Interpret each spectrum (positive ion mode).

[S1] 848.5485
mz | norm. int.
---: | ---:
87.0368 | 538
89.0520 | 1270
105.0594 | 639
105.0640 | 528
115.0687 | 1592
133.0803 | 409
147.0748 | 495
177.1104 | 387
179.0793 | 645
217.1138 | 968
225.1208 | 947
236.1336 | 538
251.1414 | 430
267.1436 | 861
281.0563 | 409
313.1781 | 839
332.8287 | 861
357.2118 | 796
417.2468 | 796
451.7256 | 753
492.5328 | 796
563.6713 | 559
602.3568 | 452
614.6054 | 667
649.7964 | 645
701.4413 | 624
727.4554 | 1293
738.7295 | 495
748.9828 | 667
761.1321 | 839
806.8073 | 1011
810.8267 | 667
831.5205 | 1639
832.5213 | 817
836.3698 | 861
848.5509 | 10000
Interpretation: Neutral losses: NH3 to 831.5205. tR 718 s. Collision energy 15.

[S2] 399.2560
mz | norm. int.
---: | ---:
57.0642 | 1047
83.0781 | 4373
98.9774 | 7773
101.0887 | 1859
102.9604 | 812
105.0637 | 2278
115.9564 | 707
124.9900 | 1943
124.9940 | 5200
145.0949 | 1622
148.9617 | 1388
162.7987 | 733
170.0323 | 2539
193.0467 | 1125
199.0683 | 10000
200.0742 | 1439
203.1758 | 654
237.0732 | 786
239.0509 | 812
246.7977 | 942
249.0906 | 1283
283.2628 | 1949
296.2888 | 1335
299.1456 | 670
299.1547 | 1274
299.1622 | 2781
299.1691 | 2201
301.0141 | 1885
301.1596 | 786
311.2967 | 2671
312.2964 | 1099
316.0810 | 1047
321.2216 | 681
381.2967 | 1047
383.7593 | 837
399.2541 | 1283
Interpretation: Unknown. tR 719 s. Collision energy 15.

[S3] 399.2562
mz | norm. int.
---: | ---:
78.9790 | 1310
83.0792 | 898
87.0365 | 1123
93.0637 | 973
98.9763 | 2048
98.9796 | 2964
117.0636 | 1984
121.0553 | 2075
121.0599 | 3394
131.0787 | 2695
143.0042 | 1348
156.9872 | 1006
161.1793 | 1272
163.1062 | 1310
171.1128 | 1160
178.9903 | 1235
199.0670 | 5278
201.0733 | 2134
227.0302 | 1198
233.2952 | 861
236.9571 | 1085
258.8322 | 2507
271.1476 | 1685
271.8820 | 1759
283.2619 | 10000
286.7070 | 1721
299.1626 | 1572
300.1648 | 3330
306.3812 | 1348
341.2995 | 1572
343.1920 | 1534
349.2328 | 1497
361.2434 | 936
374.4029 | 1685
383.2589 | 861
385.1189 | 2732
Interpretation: Neutral losses: C4H8 to 343.1920. tR 721 s. Collision energy 15.

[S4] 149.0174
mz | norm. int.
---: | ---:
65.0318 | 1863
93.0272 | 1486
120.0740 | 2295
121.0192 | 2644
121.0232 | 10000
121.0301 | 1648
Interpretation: Candidate ion formulas, none certain: C3H5N2O5+, score 0.14. Neutral losses: CO to 121.0232. tR 721 s. Collision energy 15.

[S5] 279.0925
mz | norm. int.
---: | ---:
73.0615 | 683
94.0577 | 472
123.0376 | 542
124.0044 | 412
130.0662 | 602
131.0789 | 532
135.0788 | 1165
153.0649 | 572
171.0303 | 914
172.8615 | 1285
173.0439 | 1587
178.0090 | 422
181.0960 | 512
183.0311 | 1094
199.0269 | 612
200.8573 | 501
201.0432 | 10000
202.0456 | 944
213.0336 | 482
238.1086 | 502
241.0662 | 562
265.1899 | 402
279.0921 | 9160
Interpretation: Tentatively Triphenylphosphine oxide, O=P(c1ccccc1)(c1ccccc1)c1ccccc1 (C18H15OP, [M+H]+). (p = 0.62). tR 725 s. Collision energy 15.
Possible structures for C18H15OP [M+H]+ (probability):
  0.62 Triphenylphosphine oxide, O=P(c1ccccc1)(c1ccccc1)c1ccccc1
  0.38 none of these
Peak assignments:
  279.0921 = C18H16OP+ (precursor)
  201.0432 = C12H10OP+ (C6H6 lost)

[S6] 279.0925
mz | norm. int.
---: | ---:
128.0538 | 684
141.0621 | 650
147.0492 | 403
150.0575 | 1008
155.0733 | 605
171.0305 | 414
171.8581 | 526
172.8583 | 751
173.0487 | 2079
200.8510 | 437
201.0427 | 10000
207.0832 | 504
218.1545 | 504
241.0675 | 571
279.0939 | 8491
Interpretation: The ion is C18H16OP+. tR 726 s. Collision energy 15.

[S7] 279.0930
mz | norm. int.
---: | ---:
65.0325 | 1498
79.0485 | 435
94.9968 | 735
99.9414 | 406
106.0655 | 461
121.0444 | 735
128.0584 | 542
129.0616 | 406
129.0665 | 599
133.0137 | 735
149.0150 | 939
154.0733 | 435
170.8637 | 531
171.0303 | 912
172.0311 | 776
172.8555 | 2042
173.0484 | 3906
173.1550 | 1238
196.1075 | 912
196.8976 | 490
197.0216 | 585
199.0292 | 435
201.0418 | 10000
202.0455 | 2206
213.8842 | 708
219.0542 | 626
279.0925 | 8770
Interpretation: The ion is C18H16OP+. Some main peaks are unassigned, so the spectrum may be mixed. tR 727 s. Collision energy 15.

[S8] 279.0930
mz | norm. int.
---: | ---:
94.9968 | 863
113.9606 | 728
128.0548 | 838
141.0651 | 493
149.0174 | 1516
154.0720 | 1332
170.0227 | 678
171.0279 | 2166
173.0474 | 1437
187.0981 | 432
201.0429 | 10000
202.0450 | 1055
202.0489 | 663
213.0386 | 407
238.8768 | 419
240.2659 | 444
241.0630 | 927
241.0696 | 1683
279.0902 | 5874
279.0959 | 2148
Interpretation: The ion is C18H16OP+. Some main peaks are unassigned, so the spectrum may be mixed. tR 728 s. Collision energy 15.

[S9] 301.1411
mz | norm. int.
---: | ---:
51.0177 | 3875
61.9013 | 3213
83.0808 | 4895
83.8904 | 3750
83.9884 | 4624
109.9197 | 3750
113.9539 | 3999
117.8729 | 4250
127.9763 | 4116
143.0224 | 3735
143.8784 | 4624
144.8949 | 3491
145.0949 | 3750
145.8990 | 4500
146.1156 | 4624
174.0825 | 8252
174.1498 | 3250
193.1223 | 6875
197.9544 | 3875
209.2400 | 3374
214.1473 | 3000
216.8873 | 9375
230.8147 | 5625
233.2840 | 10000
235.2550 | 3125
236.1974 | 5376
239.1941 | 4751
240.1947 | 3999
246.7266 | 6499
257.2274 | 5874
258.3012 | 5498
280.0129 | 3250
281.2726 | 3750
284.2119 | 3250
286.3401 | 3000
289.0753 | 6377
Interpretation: Not annotated. tR 728 s. Collision energy 15.

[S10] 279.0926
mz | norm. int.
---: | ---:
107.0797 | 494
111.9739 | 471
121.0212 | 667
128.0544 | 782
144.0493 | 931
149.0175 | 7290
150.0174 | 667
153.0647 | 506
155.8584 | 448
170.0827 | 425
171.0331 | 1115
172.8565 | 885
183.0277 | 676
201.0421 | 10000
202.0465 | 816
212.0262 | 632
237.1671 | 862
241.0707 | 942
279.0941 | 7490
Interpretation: The ion is C18H16OP+. Some main peaks are unassigned, so the spectrum may be mixed. tR 729 s. Collision energy 15.

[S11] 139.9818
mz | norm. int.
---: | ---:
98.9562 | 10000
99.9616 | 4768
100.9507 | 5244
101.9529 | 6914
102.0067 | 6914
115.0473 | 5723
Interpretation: Reads as inorganic or metal-containing ion. This scan alone may not settle the call. (p = 0.78). tR 729 s. Collision energy 15.

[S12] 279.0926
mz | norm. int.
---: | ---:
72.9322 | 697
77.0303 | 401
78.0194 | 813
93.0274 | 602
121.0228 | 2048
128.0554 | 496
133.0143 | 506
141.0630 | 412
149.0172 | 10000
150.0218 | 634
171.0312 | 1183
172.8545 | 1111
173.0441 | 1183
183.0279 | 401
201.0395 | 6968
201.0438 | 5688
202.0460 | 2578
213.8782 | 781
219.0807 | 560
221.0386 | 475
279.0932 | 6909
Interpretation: The ion is C18H16OP+. This scan alone may not settle the call. Some main peaks are unassigned, so the spectrum may be mixed. tR 731 s. Collision energy 15.

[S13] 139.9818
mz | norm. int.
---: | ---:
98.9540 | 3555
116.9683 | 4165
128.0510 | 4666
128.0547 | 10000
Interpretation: Reads as inorganic or metal-containing ion. This scan alone may not settle the call. (p = 0.78). tR 731 s. Collision energy 15.

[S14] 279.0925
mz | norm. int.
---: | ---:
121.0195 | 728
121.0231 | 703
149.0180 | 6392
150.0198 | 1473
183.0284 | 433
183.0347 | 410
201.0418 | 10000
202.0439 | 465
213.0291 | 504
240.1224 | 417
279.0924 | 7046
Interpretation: Best ion formula, uncertain: C18H16OP+. Some main peaks are unassigned, so the spectrum may be mixed. tR 732 s. Collision energy 15.

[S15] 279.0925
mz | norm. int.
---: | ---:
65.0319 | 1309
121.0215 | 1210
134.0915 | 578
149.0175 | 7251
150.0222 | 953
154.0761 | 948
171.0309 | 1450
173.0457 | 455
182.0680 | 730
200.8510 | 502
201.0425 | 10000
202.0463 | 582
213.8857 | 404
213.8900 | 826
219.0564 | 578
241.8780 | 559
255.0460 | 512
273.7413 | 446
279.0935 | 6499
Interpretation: Best ion formula, uncertain: C18H16OP+. Some main peaks are unassigned, so the spectrum may be mixed. tR 733 s. Collision energy 15.

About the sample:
MS platform: Waters SYNAPT G2-S
